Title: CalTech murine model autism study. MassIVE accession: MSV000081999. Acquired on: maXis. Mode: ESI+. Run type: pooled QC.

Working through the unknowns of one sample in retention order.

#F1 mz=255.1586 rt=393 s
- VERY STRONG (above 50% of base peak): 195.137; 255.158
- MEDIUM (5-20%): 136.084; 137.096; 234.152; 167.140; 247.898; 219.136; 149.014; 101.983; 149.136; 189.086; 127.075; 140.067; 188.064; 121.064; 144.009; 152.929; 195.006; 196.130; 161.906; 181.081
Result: Ion formula probably C14H23O4+.

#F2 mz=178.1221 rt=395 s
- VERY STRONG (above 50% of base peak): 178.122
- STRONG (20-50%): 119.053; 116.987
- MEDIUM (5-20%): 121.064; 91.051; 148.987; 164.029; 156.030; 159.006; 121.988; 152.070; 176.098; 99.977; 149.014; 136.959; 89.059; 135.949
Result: Ion formula probably C11H16NO+. A better scan would help confirm this.

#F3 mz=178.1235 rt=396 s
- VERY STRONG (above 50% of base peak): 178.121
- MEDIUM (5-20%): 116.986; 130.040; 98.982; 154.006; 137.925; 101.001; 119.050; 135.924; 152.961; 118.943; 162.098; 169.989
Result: Composition C11H16NO+; not identified further. A better scan would help confirm this.

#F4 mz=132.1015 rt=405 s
- VERY STRONG (above 50% of base peak): 86.097 [C5H12N+ (loss of CH2O2)]; 132.101 [precursor]
- MEDIUM (5-20%): 98.072; 110.025; 116.984; 111.017; 98.019; 87.100
- WEAK (below 5%): 113.964
Result: Tentatively Leucine, CC(C)CC(N)C(=O)O or a related isomer (C6H13NO2, [M+H]+). Likely class: Carboxylic acids and derivatives. A better scan would help confirm this. Estimated probability 0.56.
Chance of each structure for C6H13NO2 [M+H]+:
- Leucine, CC(C)CC(N)C(=O)O (0.56)
- Isoleucine, CCC(C)C(N)C(=O)O (0.05)
- other (0.39)

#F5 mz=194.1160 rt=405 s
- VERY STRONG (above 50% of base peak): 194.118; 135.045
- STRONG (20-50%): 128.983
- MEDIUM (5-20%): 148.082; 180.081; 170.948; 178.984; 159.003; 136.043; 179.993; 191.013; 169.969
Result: Ion formula probably C11H16NO2+. A better scan would help confirm this.

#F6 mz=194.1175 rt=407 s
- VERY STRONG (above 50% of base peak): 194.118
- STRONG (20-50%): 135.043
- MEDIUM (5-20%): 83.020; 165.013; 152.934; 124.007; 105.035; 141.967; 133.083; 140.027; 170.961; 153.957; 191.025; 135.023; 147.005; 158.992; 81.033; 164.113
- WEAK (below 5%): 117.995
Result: Ion formula probably C11H16NO2+.

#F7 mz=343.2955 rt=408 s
- VERY STRONG (above 50% of base peak): 240.231 [C15H30NO+ (loss of C4H9NO2)]
- MEDIUM (5-20%): 343.299; 241.235
- WEAK (below 5%): 240.188; 341.274; 183.173; 93.071; 207.021; 204.940; 328.188; 305.734; 215.959; 150.128; 98.974; 324.969; 257.070; 312.024; 110.077; 266.967; 139.005; 172.875; 199.168
Result: Composition C19H39N2O3+; not identified further. A better scan would help confirm this. Estimated probability 0.98.

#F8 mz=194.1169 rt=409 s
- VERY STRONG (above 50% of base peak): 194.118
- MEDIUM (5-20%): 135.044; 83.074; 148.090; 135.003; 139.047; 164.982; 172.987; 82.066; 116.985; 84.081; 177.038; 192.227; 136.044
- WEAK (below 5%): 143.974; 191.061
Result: Ion C11H16NO2+, likely [M+H]+ of C11H15NO2; structure open.

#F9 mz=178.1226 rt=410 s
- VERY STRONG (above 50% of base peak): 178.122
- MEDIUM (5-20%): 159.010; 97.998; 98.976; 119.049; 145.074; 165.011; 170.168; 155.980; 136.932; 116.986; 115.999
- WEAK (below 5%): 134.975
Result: Ion formula probably C11H16NO+. A better scan would help confirm this.

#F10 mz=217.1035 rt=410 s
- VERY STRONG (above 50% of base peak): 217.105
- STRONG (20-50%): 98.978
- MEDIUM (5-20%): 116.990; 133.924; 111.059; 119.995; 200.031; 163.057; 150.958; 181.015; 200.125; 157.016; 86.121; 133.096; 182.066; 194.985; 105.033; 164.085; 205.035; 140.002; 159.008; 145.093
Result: Precursor loses H2O + NH3 to 182.066.

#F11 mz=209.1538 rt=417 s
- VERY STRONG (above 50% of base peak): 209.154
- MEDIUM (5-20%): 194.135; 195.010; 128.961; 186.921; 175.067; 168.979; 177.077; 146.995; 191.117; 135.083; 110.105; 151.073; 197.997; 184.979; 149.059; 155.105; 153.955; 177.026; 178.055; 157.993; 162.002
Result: Ion formula probably C13H21O2+. This spectrum alone may not be enough to confirm it.

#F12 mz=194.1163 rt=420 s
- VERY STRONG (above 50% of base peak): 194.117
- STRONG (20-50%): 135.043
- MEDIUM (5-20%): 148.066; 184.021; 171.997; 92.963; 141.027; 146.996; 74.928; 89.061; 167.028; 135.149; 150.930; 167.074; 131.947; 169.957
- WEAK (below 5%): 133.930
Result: Ion formula probably C11H16NO2+. A better scan would help confirm this.

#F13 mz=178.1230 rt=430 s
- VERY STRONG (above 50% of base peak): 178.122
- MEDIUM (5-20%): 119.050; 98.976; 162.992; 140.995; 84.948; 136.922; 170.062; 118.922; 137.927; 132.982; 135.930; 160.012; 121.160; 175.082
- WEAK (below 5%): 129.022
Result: Ion formula probably C11H16NO+. A better scan would help confirm this.

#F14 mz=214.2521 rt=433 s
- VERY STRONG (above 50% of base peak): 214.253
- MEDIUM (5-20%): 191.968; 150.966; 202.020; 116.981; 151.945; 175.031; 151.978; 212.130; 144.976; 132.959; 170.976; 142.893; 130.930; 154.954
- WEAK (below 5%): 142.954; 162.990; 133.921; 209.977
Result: Ion formula probably C14H32N+. A better scan would help confirm this.

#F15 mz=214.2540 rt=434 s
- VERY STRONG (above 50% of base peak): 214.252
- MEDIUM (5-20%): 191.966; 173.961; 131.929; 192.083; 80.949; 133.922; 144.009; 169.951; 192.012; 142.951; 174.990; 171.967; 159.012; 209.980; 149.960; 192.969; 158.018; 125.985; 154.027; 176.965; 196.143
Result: Ion formula probably C14H32N+. A better scan would help confirm this.
